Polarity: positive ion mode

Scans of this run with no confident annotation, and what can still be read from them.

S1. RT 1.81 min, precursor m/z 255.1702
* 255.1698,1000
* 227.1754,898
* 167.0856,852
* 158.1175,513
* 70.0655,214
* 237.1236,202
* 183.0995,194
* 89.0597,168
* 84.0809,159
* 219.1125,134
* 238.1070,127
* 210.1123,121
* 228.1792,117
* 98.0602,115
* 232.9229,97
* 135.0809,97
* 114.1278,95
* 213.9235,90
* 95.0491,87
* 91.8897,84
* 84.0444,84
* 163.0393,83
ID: Tentative composition C13H23N2O3+. A better scan would help confirm this. (p = 0.86).
Assigned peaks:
70.0655 C4H8N+ (loss of C9H15NO3)
84.0444 C4H6NO+ (loss of C9H17NO2)
84.0809 C5H10N+ (loss of C8H13NO3)
95.0491 C6H7O+ (loss of C7H16N2O2)
98.0602 C5H8NO+ (loss of C8H15NO2)
114.1278 C7H16N+ (loss of C6H7NO3)
135.0809 C9H11O+ (loss of C4H12N2O2)
158.1175 C8H16NO2+ (loss of C5H7NO)
210.1123 C11H16NO3+ (loss of C2H7N)
227.1754 C12H23N2O2+ (loss of CO)
255.1698 precursor

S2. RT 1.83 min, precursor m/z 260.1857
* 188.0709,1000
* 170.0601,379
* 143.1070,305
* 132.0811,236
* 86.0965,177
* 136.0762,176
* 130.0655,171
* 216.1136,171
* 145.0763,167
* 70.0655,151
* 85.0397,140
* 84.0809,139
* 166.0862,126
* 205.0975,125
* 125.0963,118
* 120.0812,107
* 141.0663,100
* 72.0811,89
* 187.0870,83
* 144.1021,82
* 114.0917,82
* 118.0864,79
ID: Tentative composition C13H26NO4+. Much of the strong signal is not assigned to this ion.

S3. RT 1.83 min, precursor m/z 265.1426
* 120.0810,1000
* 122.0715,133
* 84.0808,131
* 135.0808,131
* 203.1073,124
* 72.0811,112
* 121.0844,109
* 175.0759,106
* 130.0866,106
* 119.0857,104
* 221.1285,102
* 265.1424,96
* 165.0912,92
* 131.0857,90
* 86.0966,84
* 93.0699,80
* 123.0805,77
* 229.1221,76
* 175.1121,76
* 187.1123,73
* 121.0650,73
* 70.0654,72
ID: Precursor loses C6H10O4 to 119.0857. Fragments with one fitting formula: 135.0808 C9H11O+, 131.0857 C10H11+, 130.0866 C6H12NO2+, 123.0805 C8H11O+, 122.0715 C6H8N3+, 121.0650 C8H9O+, 120.0810 C8H10N+, 119.0857 C9H11+, 93.0699 C7H9+, 86.0966 C5H12N+, 84.0808 C5H10N+, 72.0811 C4H10N+, 70.0654 C4H8N+. Often a marker: 120.0810 (phenylalanine immonium); isomers are possible. No confident formula. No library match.

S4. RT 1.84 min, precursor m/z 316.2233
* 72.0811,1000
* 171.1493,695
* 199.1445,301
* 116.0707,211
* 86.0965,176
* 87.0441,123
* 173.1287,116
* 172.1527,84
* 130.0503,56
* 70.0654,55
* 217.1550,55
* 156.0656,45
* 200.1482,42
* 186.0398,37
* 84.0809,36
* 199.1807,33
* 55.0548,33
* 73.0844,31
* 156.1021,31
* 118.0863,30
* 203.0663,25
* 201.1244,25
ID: Likely CC(C)C(N)C(=O)NC(C(=O)NC(C(=O)O)C(C)C)C(C)C or a close isomer (C15H29N3O4, [M+H]+). Likely class: Polypeptides. (p = 0.70).
Assigned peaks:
70.0654 C4H8N+
72.0811 C4H10N+
86.0965 C5H12N+
87.0441 C4H7O2+
116.0707 C5H10NO2+
130.0503 C5H8NO3+ (loss of C10H22N2O)
156.0656 C7H10NO3+ (loss of C8H20N2O)
171.1493 C9H19N2O+ (loss of C6H11NO3)
173.1287 C8H17N2O2+ (loss of C7H13NO2)
199.1445 C10H19N2O2+ (loss of C5H11NO2)
217.1550 C10H21N2O3+ (loss of C5H9NO)
Structure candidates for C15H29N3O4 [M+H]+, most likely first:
CC(C)C(N)C(=O)NC(C(=O)NC(C(=O)O)C(C)C)C(C)C, p=70%
none of these, p=30%

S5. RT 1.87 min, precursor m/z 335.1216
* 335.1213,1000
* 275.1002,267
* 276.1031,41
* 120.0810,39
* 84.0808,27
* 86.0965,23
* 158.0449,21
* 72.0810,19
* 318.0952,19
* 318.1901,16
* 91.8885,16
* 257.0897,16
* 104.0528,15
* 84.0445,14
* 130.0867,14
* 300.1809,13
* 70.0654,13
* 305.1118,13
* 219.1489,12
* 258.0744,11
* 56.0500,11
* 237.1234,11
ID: Likely formula C14H20N2O6 ([M+Na]+, ion C14H20N2NaO6+). (p = 0.70).
Assigned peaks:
56.0500 C3H6N+
70.0654 C4H8N+
72.0810 C4H10N+
84.0445 C4H6NO+
84.0808 C5H10N+
86.0965 C5H12N+
120.0810 C8H10N+
130.0867 C6H12NO2+
158.0449 C6H8NO4+ (loss of C8H12NNaO2)
237.1234 C12H17N2O3+ (loss of C2H3NaO3)
257.0897 C12H14N2NaO3+ (loss of C2H6O3)
258.0744 C12H13NNaO4+ (loss of C2H7NO2)
275.1002 C12H16N2NaO4+ (loss of C2H4O2)
305.1118 C13H18N2NaO5+ (loss of CH2O)
318.0952 C14H17NNaO6+ (loss of NH3)
335.1213 precursor

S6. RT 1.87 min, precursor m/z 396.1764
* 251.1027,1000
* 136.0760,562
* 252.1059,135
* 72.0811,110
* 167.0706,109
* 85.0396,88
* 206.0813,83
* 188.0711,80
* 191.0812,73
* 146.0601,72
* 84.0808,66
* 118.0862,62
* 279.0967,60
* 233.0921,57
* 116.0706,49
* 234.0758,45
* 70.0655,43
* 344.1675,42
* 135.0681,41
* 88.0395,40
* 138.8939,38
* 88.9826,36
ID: Tentatively Asp-Tyr-Val, CC(C)C(NC(=O)C(Cc1ccc(O)cc1)NC(=O)C(N)CC(=O)O)C(=O)O or a related isomer (C18H25N3O7, [M+H]+). (p = 0.64).
Assigned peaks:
70.0655 C4H8N+
72.0811 C4H10N+
84.0808 C5H10N+
85.0396 C3H5N2O+
88.0395 C3H6NO2+
116.0706 C5H10NO2+
118.0862 C5H12NO2+
136.0760 C8H10NO+
146.0601 C9H8NO+
167.0706 C9H11O3+
188.0711 C11H10NO2+
191.0812 C10H11N2O2+
206.0813 C11H12NO3+ (loss of C7H14N2O4)
233.0921 C12H13N2O3+ (loss of C6H13NO4)
234.0758 C12H12NO4+ (loss of C6H14N2O3)
251.1027 C12H15N2O4+ (loss of C6H11NO3)
Structure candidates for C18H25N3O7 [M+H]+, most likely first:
Asp-Tyr-Val, CC(C)C(NC(=O)C(Cc1ccc(O)cc1)NC(=O)C(N)CC(=O)O)C(=O)O, p=64%
none of these, p=36%

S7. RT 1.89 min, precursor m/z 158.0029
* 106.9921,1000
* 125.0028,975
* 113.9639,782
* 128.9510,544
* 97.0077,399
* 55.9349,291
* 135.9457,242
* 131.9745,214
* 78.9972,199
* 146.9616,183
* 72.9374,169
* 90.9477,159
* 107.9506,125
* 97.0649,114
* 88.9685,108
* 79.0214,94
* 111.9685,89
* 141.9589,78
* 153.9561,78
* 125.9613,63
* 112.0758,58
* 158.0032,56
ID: Likely inorganic or metal-containing ion. (p = 0.80)

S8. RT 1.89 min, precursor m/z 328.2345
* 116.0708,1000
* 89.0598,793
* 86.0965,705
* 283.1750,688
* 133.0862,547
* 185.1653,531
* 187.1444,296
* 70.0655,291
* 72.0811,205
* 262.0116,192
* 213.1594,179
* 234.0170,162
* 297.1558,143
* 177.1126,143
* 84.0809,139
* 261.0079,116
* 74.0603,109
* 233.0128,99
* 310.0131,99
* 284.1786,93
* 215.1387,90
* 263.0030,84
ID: Tentative composition C14H34NO7+. A better scan would help confirm this. (p = 0.71).
Assigned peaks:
89.0598 C4H9O2+
133.0862 C6H13O3+ (loss of C8H21NO4)
177.1126 C8H17O4+ (loss of C6H17NO3)
283.1750 C12H27O7+ (loss of C2H7N)

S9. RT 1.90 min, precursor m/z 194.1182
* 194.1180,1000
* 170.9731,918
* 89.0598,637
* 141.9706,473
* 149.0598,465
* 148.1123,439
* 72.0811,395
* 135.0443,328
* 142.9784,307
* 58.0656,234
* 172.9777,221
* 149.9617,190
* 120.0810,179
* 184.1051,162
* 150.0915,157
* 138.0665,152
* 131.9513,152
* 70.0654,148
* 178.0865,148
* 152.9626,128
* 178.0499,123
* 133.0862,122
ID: Likely formula C11H15NO2 ([M+H]+, ion C11H16NO2+). Likely class: Benzene and substituted derivatives. A better scan would help confirm this. (p = 0.86).
Assigned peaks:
58.0656 C3H8N+ (loss of C8H8O2)
70.0654 C4H8N+ (loss of C7H8O2)
72.0811 C4H10N+ (loss of C7H6O2)
120.0810 C8H10N+ (loss of C3H6O2)
135.0443 C8H7O2+ (loss of C3H9N)
148.1123 C10H14N+ (loss of CH2O2)
149.0598 C9H9O2+ (loss of C2H7N)
150.0915 C9H12NO+ (loss of C2H4O)
178.0865 C10H12NO2+ (loss of CH4)
194.1180 precursor
Structure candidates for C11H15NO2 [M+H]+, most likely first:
2-(Dimethylamino)ethyl benzoate, CN(C)CCOC(=O)c1ccccc1, p=32%
none of these, p=68%

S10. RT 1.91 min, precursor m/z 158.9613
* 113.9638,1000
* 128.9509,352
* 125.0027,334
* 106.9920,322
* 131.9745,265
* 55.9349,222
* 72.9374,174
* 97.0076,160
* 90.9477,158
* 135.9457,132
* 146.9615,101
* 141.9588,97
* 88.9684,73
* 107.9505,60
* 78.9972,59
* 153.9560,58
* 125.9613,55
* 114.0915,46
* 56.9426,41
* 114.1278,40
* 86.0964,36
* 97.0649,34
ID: Likely inorganic or metal-containing ion. (p = 0.80)

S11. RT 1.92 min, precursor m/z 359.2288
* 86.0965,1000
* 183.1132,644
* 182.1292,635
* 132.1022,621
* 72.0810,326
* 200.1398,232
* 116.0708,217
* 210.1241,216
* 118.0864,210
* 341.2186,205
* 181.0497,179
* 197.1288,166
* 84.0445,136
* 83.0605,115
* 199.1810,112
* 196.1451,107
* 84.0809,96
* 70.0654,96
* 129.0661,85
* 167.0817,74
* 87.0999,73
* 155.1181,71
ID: Tentatively Gln-Val-Leu, CC(C)CC(NC(=O)C(NC(=O)C(N)CCC(N)=O)C(C)C)C(=O)O or a related isomer (C16H30N4O5, [M+H]+). (p = 0.51).
Assigned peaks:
70.0654 C4H8N+
72.0810 C4H10N+
83.0605 C4H7N2+
84.0445 C4H6NO+
84.0809 C5H10N+
86.0965 C5H12N+
116.0708 C5H10NO2+
118.0864 C5H12NO2+
129.0661 C5H9N2O2+
132.1022 C6H14NO2+
155.1181 C8H15N2O+
167.0817 C8H11N2O2+ (loss of C8H20N2O3)
181.0497 C9H9O4+ (loss of C7H22N4O)
182.1292 C9H16N3O+ (loss of C7H15NO4)
183.1132 C9H15N2O2+ (loss of C7H16N2O3)
196.1451 C10H18N3O+ (loss of C6H13NO4)
197.1288 C10H17N2O2+ (loss of C6H14N2O3)
199.1810 C11H23N2O+ (loss of C5H8N2O4)
200.1398 C9H18N3O2+ (loss of C7H13NO3)
210.1241 C10H16N3O2+ (loss of C6H15NO3)
341.2186 C16H29N4O4+ (loss of H2O)
Structure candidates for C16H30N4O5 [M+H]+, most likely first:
Gln-Val-Leu, CC(C)CC(NC(=O)C(NC(=O)C(N)CCC(N)=O)C(C)C)C(=O)O, p=33%
Gln-Val-Ile, CCC(C)C(NC(=O)C(NC(=O)C(N)CCC(N)=O)C(C)C)C(=O)O, p=12%
none of these, p=55%

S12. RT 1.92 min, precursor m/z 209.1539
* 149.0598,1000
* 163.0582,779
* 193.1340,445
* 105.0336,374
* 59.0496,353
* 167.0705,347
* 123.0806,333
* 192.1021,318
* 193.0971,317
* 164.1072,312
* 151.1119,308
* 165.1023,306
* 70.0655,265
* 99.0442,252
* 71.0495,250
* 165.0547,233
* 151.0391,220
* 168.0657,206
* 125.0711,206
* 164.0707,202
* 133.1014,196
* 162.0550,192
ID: Fragments with one fitting formula: 165.1023 C9H13N2O+, 164.1072 C10H14NO+, 151.1119 C10H15O+, 133.1014 C10H13+, 123.0806 C8H11O+, 99.0442 C5H7O2+, 71.0495 C4H7O+, 59.0496 C3H7O+. No confident formula. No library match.

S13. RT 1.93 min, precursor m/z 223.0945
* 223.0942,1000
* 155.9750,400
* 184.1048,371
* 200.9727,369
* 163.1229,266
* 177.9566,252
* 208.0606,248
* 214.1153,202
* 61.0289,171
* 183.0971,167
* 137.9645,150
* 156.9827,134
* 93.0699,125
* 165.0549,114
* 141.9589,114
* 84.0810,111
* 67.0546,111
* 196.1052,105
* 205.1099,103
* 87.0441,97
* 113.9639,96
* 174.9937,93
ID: Fragments with one fitting formula: 93.0699 C7H9+, 87.0441 C4H7O2+, 84.0810 C5H10N+, 67.0546 C5H7+, 61.0289 C2H5O2+. Often a marker: 84.0810 (lysine or pipecolate immonium); isomers are possible. No confident formula. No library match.

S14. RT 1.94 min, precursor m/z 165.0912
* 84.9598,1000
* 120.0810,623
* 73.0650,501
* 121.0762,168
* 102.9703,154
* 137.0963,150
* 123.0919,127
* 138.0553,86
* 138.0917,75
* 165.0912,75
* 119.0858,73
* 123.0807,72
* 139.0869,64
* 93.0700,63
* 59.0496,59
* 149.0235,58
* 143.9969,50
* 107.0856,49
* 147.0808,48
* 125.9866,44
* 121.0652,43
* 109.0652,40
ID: Precursor loses CO to 137.0963. Fragments with one fitting formula: 137.0963 C9H13O+, 123.0919 C7H11N2+, 123.0807 C8H11O+, 121.0762 C7H9N2+, 120.0810 C8H10N+, 119.0858 C9H11+, 93.0700 C7H9+, 73.0650 C4H9O+, 59.0496 C3H7O+. Often a marker: 120.0810 (phenylalanine immonium); isomers are possible. No confident formula. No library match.

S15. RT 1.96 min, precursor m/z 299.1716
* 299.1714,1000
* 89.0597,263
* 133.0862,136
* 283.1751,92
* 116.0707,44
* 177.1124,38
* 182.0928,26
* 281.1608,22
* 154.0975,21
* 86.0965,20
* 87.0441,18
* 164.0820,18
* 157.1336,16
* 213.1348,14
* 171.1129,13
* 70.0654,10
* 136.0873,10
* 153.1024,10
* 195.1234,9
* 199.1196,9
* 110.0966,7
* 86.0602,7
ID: Tentative composition C13H23N4O4+. The call may need more than this one scan. (p = 0.69).
Assigned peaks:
86.0965 C5H12N+
87.0441 C4H7O2+
89.0597 C4H9O2+
116.0707 C5H10NO2+ (loss of C8H13N3O2)
133.0862 C6H13O3+ (loss of C7H10N4O)
154.0975 C7H12N3O+ (loss of C6H11NO3)
157.1336 C8H17N2O+ (loss of C5H6N2O3)
164.0820 C8H10N3O+ (loss of C5H13NO3)
171.1129 C8H15N2O2+ (loss of C5H8N2O2)
177.1124 C8H17O4+ (loss of C5H6N4)
182.0928 C8H12N3O2+ (loss of C5H11NO2)
213.1348 C9H17N4O2+ (loss of C4H6O2)
281.1608 C13H21N4O3+ (loss of H2O)
299.1714 precursor
Structure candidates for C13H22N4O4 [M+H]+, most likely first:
CCCC(=O)NC(CCCN=C1NC(=O)C(C)N1)C(=O)O (in silico), p=11%
none of these, p=89%
